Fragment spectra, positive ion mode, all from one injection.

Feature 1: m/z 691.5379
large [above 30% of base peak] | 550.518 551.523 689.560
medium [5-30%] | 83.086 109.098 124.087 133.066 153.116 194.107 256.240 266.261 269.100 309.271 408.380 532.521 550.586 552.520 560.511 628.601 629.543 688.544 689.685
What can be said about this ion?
Tentative composition C37H76N2O7P+. A better scan would help confirm this. RT = 13.1 min

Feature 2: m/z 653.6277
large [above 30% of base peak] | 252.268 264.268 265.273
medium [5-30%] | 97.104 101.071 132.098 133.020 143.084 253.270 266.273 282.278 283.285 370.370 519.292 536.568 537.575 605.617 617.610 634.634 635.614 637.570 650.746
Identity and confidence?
Tentatively the lipid Cer 41:1;O3 (C41H81NO4, [M+H]+). The selected precursor is its M+1 isotope peak. RT = 12.7 min

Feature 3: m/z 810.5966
large [above 30% of base peak] | 184.073 [C5H15NO4P+]
medium [5-30%] | 86.095 146.981 186.083 208.029 211.128 269.224 326.957 353.300 424.299 481.511 528.944 605.571 614.627 [C42H80NO+] 616.646 618.619 [C41H80NO2+] 625.523 627.531 [C41H71O4+] 632.629 751.515 808.588 810.593
Identity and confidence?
Tentative composition C46H85NO8P+. RT = 12.7 min

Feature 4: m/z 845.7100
large [above 30% of base peak] | 184.072 [C5H15NO4P+]
medium [5-30%] | 185.074 522.596 [C36H76N+] 661.622 724.499 788.600 845.705 [C48H98N2O7P+ precursor]
small [below 5%] | 51.958 87.044 [C4H7O2+] 95.085 [C7H11+] 122.039 144.116 258.165 264.269 [C18H34N+] 494.564 [C34H72N+] 600.584 666.630 700.722 703.677 735.488 791.329 842.853
What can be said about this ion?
Tentative composition C48H98N2O7P+. Class: Glycerophospholipids. RT = 13.2 min

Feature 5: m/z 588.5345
large [above 30% of base peak] | 308.295 [C20H38NO+] 588.533 [C36H71NNaO3+ precursor]
medium [5-30%] | 98.106 135.117 [C10H15+] 173.083 208.007 213.156 231.205 264.273 282.286 283.261 [C18H35O2+] 306.306 307.310 309.300 310.306 323.334 325.320 327.351 336.319 362.034 529.489 585.608
Identity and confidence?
Tentatively the lipid Cer 36:1;O2 (C36H71NO3, [M+Na]+). This ion alone may not settle the call. RT = 12.0 min

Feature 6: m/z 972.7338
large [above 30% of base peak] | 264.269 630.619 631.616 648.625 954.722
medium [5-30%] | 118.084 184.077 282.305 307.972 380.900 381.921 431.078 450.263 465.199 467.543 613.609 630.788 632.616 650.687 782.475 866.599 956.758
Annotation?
Probably Hex2Cer 42:2;O2, C54H101NO13, as [M+H]+. RT = 13.3 min

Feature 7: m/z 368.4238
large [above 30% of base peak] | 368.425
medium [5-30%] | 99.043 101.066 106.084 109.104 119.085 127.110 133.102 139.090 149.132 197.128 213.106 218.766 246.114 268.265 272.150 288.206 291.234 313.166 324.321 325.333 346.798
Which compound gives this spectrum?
Tentative composition C25H54N+. A better scan would help confirm this. RT = 12.5 min

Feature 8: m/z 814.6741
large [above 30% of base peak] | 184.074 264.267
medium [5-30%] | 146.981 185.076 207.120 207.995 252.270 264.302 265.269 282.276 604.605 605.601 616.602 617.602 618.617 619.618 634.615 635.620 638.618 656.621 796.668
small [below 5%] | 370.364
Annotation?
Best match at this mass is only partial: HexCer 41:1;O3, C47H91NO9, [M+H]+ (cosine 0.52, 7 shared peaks). Formula: undetermined. RT = 12.0 min

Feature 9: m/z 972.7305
large [above 30% of base peak] | 630.616 [C42H80NO2+] 631.618
medium [5-30%] | 118.083 169.120 173.109 245.136 264.267 [C18H34N+] 266.270 267.263 283.270 366.364 388.306 [C21H42NO5+] 600.600 612.602 630.685 632.652 633.644 635.528 [C39H71O6+] 792.653 832.576 [C44H82NO13+] 954.721 [C54H100NO12+ (H2O lost)] 972.739 [C54H102NO13+ precursor]
Best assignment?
Ion C54H102NO13+, likely [M+H]+ of C54H101NO13; structure open. RT = 12.7 min

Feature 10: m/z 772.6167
large [above 30% of base peak] | 184.072 [C5H15NO4P+]
medium [5-30%] | 97.098 99.112 104.105 132.104 148.121 164.008 184.103 197.229 308.299 315.192 [C13H32O6P+] 332.298 341.297 385.259 494.562 628.539 [C37H75NO4P+] 629.545 661.610 [C43H81O4+] 711.546 768.579 770.617 772.620 [C44H87NO7P+ precursor]
Annotation?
Tentatively the lipid PC O-36:2 (C44H86NO7P, [M+H]+). RT = 12.3 min

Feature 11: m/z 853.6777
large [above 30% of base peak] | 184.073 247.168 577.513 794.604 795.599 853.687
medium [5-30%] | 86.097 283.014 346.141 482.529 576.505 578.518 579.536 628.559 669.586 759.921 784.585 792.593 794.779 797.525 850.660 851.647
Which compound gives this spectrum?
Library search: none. Formula: undetermined. Mass differences fit C3H9N to 794.604. Low-mass fragments fit 86.097 C5H12N+. RT = 13.2 min

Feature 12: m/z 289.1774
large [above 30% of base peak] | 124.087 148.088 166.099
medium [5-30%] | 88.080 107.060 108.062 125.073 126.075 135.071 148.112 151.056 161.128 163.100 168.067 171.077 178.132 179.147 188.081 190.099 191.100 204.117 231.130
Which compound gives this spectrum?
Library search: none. Formula: undetermined. RT = 13.2 min

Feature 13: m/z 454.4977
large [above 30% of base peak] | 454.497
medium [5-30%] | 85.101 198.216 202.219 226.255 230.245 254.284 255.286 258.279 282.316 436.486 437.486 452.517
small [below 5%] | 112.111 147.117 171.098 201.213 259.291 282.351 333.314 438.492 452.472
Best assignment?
Tentative composition C30H64NO+. RT = 12.8 min

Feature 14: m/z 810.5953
large [above 30% of base peak] | 184.073 [C5H15NO4P+] 264.267 [C18H34N+]
medium [5-30%] | 145.052 146.984 [C4H4O4P+] 150.100 164.122 185.075 207.996 265.272 282.282 604.601 [C40H78NO2+] 605.545 616.607 617.607 627.527 628.537 634.615 [C41H80NO3+] 749.509 751.579 796.677 808.580 810.600 [C46H85NO8P+ precursor]
What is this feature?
Probably PC 38:4, C46H84NO8P, as [M+H]+. A better scan would help confirm this. RT = 12.3 min

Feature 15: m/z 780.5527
large [above 30% of base peak] | 146.982 184.073 [C5H15NO4P+]
medium [5-30%] | 111.084 135.112 189.050 361.278 [C26H35N+•] 387.294 [C28H37N+•] 445.337 482.524 494.531 [C33H68NO+] 495.530 515.476 522.554 561.566 577.522 586.572 597.493 599.742 683.587 [C44H77NO4+•] 721.480 [C41H70O8P+ (C3H9N lost)] 723.497 [C41H72O8P+ (C3H7N lost)] 780.553 [C44H79NO8P+ precursor]
What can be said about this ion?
Tentative composition C44H79NO8P+. RT = 12.1 min

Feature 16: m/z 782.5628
large [above 30% of base peak] | 184.073
medium [5-30%] | 86.093 125.002 146.980 599.531 601.519 645.478 [C34H71NaO7P+] 723.480 743.556 779.683 780.552 782.559 [C42H82NNaO8P+ precursor]
small [below 5%] | 118.124 119.083 139.148 162.075 179.983 379.314 498.906 521.380 597.481 600.499 [C36H67NNaO4+]
Annotation?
Tentative composition C42H82NNaO8P+. A better scan would help confirm this. RT = 12.3 min

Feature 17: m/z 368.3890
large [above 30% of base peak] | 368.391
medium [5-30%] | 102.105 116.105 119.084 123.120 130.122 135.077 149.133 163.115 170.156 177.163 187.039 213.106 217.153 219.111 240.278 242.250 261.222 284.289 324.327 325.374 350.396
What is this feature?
Tentative composition C24H50NO+. RT = 12.0 min

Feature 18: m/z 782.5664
large [above 30% of base peak] | 184.074 [C5H15NO4P+]
medium [5-30%] | 86.095 [C5H12N+] 124.087 146.981 247.167 [C16H23O2+] 309.279 [C20H37O2+] 577.523 597.488 598.510 599.502 [C39H67O4+] 600.500 [C38H66NO4+] 721.476 722.550 [C42H77NO6P+ (C2H4O2 lost)] 723.488 724.497 725.500 [C40H72NO8P+•] 780.555 782.571 [C44H81NO8P+ precursor]
small [below 5%] | 272.158 410.283 564.624 569.602 [C41H77+]
What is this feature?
Ion C44H81NO8P+, likely [M+H]+ of C44H80NO8P; structure open. Class: Glycerophospholipids. RT = 13.1 min

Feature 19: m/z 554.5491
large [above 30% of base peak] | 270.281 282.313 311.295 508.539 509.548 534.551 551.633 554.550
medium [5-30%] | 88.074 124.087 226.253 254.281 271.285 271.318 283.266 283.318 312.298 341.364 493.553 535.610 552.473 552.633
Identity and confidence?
Tentative composition C35H72NO3+. A better scan would help confirm this. RT = 12.6 min

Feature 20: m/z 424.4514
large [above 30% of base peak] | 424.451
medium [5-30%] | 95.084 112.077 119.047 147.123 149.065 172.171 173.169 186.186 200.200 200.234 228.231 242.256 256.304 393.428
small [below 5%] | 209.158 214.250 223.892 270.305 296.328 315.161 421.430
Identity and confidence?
Tentative composition C28H58NO+. RT = 12.9 min

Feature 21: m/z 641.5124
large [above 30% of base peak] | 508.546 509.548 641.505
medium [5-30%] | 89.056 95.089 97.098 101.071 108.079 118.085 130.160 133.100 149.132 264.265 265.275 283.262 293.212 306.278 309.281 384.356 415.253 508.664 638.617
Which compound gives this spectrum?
Tentative composition C39H70NaO5+. The call may need more than this one scan. Much of the strong signal is not assigned to this ion. RT = 12.9 min

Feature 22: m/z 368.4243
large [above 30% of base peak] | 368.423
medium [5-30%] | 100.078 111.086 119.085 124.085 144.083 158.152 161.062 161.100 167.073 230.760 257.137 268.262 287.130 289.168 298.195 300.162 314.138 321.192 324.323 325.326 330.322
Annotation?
Tentative composition C25H54N+. Much of the strong signal is not assigned to this ion. RT = 12.0 min

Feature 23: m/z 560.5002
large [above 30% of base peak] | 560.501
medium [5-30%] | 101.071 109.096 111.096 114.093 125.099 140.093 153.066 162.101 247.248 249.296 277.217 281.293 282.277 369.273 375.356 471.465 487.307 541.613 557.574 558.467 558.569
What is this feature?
Tentative composition C34H67NNaO3+. This ion alone may not settle the call. RT = 13.0 min

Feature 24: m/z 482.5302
large [above 30% of base peak] | 254.283 [C17H36N+] 482.530 [C32H68NO+ precursor]
medium [5-30%] | 226.254 [C15H32N+] 230.246 255.288 256.263 [C16H34NO+] 258.278 [C16H36NO+] 282.316 [C19H40N+] 464.522 465.526 480.515 480.552
small [below 5%] | 85.101 [C6H13+] 229.233 240.271 241.273 242.287 283.318 286.315 287.317 290.090 356.352
Annotation?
Ion C32H68NO+, likely [M+H]+ of C32H67NO; structure open. RT = 12.9 min.
Possible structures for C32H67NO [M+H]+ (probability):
- 0.26 N-hexadecylhexadecan-1-amine oxide, CCCCCCCCCCCCCCCC[NH+]([O-])CCCCCCCCCCCCCCCC
- 0.05 CCCCCCCCCCCCCCCCCC[NH+]([O-])CCCCCCCCCCCCCC (in silico)
- 0.69 none of these

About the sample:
Species named by the depositors: Pseudomonas aeruginosa group
Acquired on: maXis
Setting: pH 7
Material: sputum culture in artificial CF medium
Health: cystic fibrosis
Study: WinCF pH Experiments
